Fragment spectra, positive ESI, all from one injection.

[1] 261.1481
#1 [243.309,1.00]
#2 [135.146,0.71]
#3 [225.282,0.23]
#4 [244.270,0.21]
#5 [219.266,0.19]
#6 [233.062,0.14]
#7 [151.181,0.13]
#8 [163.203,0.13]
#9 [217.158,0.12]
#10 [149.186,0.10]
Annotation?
Precursor loses CO2 to 217.158. Ion formula C16H21O3+; adduct and structure open. This scan alone may not settle the call. Much of the strong signal is not assigned to this ion. Elutes at 34.8 min.

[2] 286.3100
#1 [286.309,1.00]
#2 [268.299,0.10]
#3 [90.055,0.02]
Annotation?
Precursor loses H2O to 268.299. A weak lead: SPB 18:0;O, C18H39NO, [M+H]+. This scan alone may not settle the call. Estimated probability 0.50. Elutes at 34.8 min.

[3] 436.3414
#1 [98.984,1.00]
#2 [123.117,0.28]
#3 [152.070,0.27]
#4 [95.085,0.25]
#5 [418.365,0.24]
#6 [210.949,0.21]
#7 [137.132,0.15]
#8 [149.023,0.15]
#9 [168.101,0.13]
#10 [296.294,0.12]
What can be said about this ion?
Fragment formulas: 152.070 C8H10NO2+, 123.117 C9H15+. Tentative composition C26H46NO4+. Elutes at 34.8 min.

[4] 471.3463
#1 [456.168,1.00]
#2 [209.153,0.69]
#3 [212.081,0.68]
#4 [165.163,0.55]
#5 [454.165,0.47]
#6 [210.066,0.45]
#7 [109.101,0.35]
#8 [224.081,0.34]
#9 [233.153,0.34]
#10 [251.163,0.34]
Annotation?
C30H47O4+; most likely C30H46O4 as [M+H]+. No structure assigned. This scan alone may not settle the call. Estimated probability 0.73. Elutes at 34.9 min.

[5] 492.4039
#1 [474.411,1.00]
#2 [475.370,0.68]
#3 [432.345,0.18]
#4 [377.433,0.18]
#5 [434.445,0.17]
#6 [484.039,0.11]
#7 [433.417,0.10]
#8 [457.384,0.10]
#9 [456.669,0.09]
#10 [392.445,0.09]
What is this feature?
Tentative composition C30H54NO4+. This scan alone may not settle the call. Elutes at 35.0 min.

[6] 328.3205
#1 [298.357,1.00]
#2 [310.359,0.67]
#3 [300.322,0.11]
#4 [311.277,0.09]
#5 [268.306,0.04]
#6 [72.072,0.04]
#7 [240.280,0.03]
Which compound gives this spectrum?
Ion formula C20H42NO2+; adduct and structure open. Elutes at 35.1 min.

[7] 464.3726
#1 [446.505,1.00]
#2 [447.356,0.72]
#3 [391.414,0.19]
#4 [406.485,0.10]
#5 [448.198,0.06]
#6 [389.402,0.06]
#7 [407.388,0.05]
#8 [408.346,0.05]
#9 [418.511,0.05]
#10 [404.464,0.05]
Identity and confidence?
Tentative composition C28H50NO4+. This scan alone may not settle the call. Much of the strong signal is not assigned to this ion. Elutes at 35.1 min.

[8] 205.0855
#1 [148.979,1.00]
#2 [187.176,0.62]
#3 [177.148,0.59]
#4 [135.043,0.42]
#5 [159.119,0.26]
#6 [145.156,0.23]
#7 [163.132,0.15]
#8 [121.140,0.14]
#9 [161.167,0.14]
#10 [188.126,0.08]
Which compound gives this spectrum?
Tentative composition C12H13O3+. This scan alone may not settle the call. Much of the strong signal is not assigned to this ion. Elutes at 35.2 min.

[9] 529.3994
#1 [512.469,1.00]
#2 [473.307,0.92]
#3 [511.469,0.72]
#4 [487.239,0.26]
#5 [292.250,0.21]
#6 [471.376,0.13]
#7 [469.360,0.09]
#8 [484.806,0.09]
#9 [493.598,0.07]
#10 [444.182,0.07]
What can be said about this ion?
Ion formula C32H53N2O4+; adduct and structure open. This ion alone may not settle the call. Much of the strong signal is not assigned to this ion. Elutes at 35.3 min.

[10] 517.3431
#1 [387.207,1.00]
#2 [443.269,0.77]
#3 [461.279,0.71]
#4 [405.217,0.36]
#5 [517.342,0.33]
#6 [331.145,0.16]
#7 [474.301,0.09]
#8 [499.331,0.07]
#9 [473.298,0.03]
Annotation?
Precursor loses C4H8 to 461.279. Candidate ion formulas, none certain: C33H45N2O3+ 0.31. Elutes at 35.4 min.

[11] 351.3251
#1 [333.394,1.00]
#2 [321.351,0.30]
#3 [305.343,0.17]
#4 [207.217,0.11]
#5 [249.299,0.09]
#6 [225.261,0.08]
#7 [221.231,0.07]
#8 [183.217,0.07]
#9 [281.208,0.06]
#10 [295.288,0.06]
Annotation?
Ion formula C23H43O2+; adduct and structure open. This scan alone may not settle the call. Much of the strong signal is not assigned to this ion. Elutes at 35.6 min.

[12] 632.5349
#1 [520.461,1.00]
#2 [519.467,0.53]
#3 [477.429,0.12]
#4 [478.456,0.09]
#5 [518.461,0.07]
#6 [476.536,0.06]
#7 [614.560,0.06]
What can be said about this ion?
Candidate ion formulas, none certain: C38H70N3O4+ 0.23. Elutes at 35.6 min.

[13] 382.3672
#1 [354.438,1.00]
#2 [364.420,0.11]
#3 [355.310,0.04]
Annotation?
Tentative composition C24H48NO2+. This scan alone may not settle the call. Much of the strong signal is not assigned to this ion. Elutes at 35.7 min.

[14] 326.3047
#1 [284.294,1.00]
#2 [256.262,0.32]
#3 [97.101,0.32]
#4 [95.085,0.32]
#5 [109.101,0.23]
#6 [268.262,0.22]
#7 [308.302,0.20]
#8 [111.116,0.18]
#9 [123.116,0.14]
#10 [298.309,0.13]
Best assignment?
Precursor loses CO to 298.309, C2H2O to 284.294. Fragments: 284.294 C18H38NO+, 256.262 C16H34NO+. C20H40NO2+; most likely C20H39NO2 as [M+H]+. No structure assigned. Estimated probability 0.79. Elutes at 35.7 min.

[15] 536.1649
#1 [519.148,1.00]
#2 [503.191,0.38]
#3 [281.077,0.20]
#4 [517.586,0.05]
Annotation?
Reads as siloxane background ion. This scan alone may not settle the call. Estimated probability 0.93. Elutes at 35.8 min.

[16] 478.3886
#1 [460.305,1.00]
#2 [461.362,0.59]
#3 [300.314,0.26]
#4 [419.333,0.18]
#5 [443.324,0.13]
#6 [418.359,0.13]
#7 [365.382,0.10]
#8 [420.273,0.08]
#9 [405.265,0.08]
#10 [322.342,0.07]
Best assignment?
Precursor loses NH3 to 461.362. Tentative composition C29H52NO4+. Elutes at 35.8 min.

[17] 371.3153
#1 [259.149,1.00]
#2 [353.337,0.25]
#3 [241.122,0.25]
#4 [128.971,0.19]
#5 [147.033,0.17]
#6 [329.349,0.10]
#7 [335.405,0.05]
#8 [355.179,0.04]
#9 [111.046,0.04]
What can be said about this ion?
Tentative composition C22H43O4+. This scan alone may not settle the call. Much of the strong signal is not assigned to this ion. Elutes at 35.9 min.

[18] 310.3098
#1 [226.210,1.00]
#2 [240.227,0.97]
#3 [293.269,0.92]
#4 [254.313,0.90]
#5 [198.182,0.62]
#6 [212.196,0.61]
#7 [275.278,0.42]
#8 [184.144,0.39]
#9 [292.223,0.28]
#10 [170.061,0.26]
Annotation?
Tentative composition C20H40NO+. Much of the strong signal is not assigned to this ion. Elutes at 35.9 min.

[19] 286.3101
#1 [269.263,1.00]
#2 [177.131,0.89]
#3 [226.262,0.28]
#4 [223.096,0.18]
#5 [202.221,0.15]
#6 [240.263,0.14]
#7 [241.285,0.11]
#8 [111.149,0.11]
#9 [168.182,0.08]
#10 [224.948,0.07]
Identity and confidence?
Tentative composition C18H40NO+. Elutes at 36.0 min.

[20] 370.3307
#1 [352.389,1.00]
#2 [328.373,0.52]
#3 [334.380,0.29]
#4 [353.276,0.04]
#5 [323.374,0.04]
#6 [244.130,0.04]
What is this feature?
Tentative composition C22H44NO3+. This scan alone may not settle the call. Much of the strong signal is not assigned to this ion. Elutes at 36.0 min.

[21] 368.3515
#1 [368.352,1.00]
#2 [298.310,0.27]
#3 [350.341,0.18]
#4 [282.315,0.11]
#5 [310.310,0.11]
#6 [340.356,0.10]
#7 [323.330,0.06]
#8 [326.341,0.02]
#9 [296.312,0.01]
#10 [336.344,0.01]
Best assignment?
Precursor loses H2O to 350.341, CO to 340.356, CH3NO to 323.330. Tentative composition C23H46NO2+. This scan alone may not settle the call. Estimated probability 0.83. Elutes at 36.0 min.

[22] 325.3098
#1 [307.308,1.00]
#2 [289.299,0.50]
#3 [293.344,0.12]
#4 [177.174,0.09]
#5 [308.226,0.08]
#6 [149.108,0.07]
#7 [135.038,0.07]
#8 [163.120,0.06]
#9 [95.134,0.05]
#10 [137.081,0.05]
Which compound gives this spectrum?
Ion formula C21H41O2+; adduct and structure open. This scan alone may not settle the call. Much of the strong signal is not assigned to this ion. Elutes at 36.1 min.

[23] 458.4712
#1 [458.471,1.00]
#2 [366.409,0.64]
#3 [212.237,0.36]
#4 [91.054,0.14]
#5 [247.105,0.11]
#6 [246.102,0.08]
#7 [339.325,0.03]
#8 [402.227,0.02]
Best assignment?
Assigned ions: 366.409 C25H52N+, 212.237 C14H30N+, 91.054 C7H7+. Likely benzyl-didodecyl-methylazanium, CCCCCCCCCCCC[N+](C)(CCCCCCCCCCCC)Cc1ccccc1 or a close isomer (C32H60N, [M]+). Likely class: Benzene and substituted derivatives. Estimated probability 0.74. Elutes at 36.1 min.
Chance of each structure for C32H60N [M]+: 74% benzyl-didodecyl-methylazanium, CCCCCCCCCCCC[N+](C)(CCCCCCCCCCCC)Cc1ccccc1 | 26% not listed

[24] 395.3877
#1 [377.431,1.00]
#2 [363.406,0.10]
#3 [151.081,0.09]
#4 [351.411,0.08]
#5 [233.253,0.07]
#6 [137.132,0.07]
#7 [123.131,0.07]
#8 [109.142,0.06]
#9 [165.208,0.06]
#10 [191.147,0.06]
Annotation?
Ion formula C26H51O2+; adduct and structure open. This scan alone may not settle the call. Much of the strong signal is not assigned to this ion. Elutes at 36.2 min.

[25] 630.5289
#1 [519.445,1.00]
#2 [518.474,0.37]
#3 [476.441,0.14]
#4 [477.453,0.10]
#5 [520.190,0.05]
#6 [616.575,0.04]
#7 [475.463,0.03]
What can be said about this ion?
Reads as inorganic or metal-containing ion. This scan alone may not settle the call. Estimated probability 0.78. Elutes at 36.2 min.

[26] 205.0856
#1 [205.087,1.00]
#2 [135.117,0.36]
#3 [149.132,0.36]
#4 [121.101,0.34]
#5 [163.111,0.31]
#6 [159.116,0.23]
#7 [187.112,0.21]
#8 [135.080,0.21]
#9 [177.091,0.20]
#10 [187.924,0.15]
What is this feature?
Precursor loses CO to 177.091. Ion formula C12H13O3+; adduct and structure open. This scan alone may not settle the call. Elutes at 36.2 min.

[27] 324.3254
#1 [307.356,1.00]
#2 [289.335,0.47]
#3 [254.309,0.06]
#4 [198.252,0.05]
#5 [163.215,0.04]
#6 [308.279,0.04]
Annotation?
Tentative composition C21H42NO+. This scan alone may not settle the call. Much of the strong signal is not assigned to this ion. Elutes at 36.3 min.

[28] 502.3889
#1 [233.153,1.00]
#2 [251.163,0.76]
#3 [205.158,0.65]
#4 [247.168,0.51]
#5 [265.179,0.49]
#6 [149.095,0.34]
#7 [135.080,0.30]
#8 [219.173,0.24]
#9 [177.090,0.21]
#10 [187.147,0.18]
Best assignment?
Candidate ion formulas, none certain: C31H52NO4+ 0.79; C28H56NO4S+ 0.13. Under C31H52NO4+: peaks explained: 251.163 C15H23O3+, 233.153 C15H21O2+, 205.158 C14H21O+. Elutes at 36.4 min.

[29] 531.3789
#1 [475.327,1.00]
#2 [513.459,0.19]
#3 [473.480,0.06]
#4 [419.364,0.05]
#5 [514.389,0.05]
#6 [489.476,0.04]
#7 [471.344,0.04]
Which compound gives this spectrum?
Candidate ion formulas, none certain: C31H51N2O5+ 0.10. Elutes at 36.4 min.

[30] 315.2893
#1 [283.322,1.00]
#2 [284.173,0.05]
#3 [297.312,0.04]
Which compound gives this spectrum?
Ion formula C19H39O3+; adduct and structure open. This scan alone may not settle the call. Much of the strong signal is not assigned to this ion. Elutes at 36.5 min.

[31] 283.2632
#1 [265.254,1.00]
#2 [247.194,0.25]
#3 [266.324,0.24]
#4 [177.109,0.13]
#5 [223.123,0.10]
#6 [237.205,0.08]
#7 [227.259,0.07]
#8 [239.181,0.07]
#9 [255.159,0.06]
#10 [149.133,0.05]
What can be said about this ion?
Ion formula C18H35O2+; adduct and structure open. Possibly formed in the source. Elutes at 36.5 min.

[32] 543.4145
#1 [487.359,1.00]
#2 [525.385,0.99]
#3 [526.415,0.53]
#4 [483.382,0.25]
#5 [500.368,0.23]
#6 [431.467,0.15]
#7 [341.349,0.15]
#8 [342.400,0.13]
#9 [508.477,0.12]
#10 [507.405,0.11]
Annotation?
Tentative composition C33H55N2O4+. This scan alone may not settle the call. Elutes at 36.5 min.

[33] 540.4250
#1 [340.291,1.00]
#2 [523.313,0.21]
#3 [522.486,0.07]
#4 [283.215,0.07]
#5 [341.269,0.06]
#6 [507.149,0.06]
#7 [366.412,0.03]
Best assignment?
Ion formula C31H58NO6+; adduct and structure open. This scan alone may not settle the call. Much of the strong signal is not assigned to this ion. Elutes at 36.7 min.

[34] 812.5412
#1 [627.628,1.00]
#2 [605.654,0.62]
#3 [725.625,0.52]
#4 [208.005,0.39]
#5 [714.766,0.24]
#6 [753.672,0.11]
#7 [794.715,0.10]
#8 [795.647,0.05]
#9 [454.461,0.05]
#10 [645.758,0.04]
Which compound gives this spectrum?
Tentative composition C44H79NO10P+. Much of the strong signal is not assigned to this ion. Elutes at 36.7 min.

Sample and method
Source: Homo sapiens
Mass spectrometer: LTQ Orbitrap Velos
Run details: time: 0 h; method: lipidomics LC-MS/MS, HSST3 column, positive mode; material: primary lung fibroblasts; treatment: mock infection (control)
Project: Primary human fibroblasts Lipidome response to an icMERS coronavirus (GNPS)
